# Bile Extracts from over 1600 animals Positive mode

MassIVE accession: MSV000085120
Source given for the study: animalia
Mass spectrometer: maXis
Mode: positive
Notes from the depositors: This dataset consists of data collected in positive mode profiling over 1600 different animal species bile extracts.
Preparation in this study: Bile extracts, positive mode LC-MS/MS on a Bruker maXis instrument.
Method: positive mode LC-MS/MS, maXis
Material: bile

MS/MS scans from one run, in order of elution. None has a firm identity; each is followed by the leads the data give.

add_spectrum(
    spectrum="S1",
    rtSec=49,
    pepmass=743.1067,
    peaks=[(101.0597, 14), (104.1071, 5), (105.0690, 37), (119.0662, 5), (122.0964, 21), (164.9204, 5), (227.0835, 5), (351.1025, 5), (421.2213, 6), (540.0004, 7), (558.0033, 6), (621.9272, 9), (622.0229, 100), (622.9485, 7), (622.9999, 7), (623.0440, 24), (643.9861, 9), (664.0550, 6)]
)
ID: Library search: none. Formula: undetermined. Small ions: 122.0964 C8H12N+, 105.0690 C8H9+.

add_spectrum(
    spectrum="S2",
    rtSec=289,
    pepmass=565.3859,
    peaks=[(118.0826, 17), (129.1047, 26), (175.1089, 34), (209.1364, 16, "C9H21O5+"), (227.1494, 17), (227.1840, 15), (293.2231, 25, "C17H29N2O2+"), (295.2101, 14, "C14H31O6+"), (295.2372, 15, "C17H31N2O2+"), (319.2376, 35, "C19H31N2O2+"), (320.2458, 16, "C19H32N2O2+•"), (337.2521, 100), (338.2581, 29), (355.2685, 17), (357.2756, 21), (366.2766, 14, "C22H38O4+•"), (394.2723, 62, "C23H38O5+•"), (412.2847, 23)]
)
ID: C31H53N2O7+; most likely C31H52N2O7 as [M+H]+. No structure assigned. Likely class: Steroids and steroid derivatives. Estimated probability 0.96.
Possible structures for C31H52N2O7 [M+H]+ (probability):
  CC(C)C(NC(=O)CNC(=O)CCC(C)C1CCC2C3C(O)CC4CC(O)CCC4(C)C3CC(O)C12C)C(=O)O (in silico), p=0.23
  other, p=0.77

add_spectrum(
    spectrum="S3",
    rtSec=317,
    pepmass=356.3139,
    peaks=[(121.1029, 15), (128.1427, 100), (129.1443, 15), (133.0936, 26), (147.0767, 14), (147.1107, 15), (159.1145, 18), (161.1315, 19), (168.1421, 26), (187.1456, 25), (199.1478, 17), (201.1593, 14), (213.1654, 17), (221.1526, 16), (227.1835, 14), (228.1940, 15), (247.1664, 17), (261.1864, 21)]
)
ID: Ion formula probably C21H42NO3+. Much of the strong signal is not assigned to this ion.

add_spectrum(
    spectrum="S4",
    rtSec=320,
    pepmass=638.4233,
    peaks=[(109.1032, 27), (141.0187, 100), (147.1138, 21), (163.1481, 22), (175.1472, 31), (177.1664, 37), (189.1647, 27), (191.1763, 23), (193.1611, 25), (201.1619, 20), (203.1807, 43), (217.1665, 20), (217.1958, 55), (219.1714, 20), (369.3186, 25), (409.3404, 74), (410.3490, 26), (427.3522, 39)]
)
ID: Ion formula probably C35H60NO9+.

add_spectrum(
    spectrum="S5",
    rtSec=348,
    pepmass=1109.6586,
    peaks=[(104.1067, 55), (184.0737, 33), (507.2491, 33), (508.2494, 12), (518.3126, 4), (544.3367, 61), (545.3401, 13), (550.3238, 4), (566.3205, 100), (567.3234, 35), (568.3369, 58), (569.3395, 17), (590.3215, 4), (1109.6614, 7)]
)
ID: Ion formula probably C56H100N2NaO14P2+. Much of the strong signal is not assigned to this ion.

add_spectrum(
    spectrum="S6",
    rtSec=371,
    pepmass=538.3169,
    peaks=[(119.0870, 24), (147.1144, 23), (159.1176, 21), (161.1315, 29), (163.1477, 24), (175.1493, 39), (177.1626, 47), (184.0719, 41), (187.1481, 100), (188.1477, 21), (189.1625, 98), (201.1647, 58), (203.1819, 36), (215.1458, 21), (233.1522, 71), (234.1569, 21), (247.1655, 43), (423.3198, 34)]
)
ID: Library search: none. Formula: undetermined. Small ions: 163.1477 C12H19+, 161.1315 C12H17+.

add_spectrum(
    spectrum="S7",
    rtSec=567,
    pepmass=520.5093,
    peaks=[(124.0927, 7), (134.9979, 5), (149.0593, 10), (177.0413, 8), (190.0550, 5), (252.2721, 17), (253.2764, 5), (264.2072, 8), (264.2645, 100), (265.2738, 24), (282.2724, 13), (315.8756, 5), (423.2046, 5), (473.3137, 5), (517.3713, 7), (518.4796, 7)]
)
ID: Ion formula probably C34H66NO2+. This scan alone may not settle the call. Much of the strong signal is not assigned to this ion.

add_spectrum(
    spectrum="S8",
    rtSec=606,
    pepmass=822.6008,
    peaks=[(135.0063, 14), (146.9824, 74), (158.9662, 9), (184.0777, 14), (216.9254, 10), (226.9388, 17), (270.9792, 12), (321.1187, 13), (321.1440, 26, "C14H26O6P+"), (352.8949, 10), (421.2291, 100), (422.2330, 40), (617.5617, 16), (639.5233, 36), (686.6423, 13, "C45H84NO3+ loss of C2HO5P"), (687.6602, 16), (763.5503, 20, "C44H78NO7P+•"), (822.5906, 19, "precursor")]
)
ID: Ion formula probably C47H85NO8P+.
